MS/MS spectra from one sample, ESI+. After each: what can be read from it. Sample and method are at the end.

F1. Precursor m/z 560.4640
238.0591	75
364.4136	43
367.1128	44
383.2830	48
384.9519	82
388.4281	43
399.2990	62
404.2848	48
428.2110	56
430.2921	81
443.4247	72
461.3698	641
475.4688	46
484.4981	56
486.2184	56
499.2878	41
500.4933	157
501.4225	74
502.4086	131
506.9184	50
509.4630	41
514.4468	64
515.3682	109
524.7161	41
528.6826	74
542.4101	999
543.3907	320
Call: Best ion formula, uncertain: C35H62NO4+. A better scan would help confirm this. Some main peaks are unassigned, so the spectrum may be mixed. RT 81.4 min.

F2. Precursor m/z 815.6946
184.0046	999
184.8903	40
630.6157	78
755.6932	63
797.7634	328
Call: Best ion formula, uncertain: C47H96N2O6P+. RT 81.4 min.

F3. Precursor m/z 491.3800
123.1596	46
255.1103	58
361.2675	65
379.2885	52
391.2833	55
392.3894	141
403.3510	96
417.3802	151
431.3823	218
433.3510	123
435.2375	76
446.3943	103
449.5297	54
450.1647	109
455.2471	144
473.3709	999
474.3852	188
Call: Precursor loses H2O to 473.3709, C2H2O3 to 417.3802. Ranked ion formulas (unconfirmed): C29H51N2O4+ 0.68. If right, neutral C29H50N2O4, [M+H]+. Assuming C29H51N2O4+: fragment formulas: 473.3709 C29H49N2O3+, 403.3510 C22H47N2O4+, 391.2833 C24H39O4+. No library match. RT 81.5 min.

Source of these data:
Organism or sample type: Mus musculus
Instrument: LTQ Orbitrap Velos
Run details: time: 1 days; method: lipidomics LC-MS/MS positive mode, LTQ Orbitrap Velos; material: lung
Data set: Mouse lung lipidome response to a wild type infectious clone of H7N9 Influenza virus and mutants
Keywords: omics, lipidomics, H7N9
Repository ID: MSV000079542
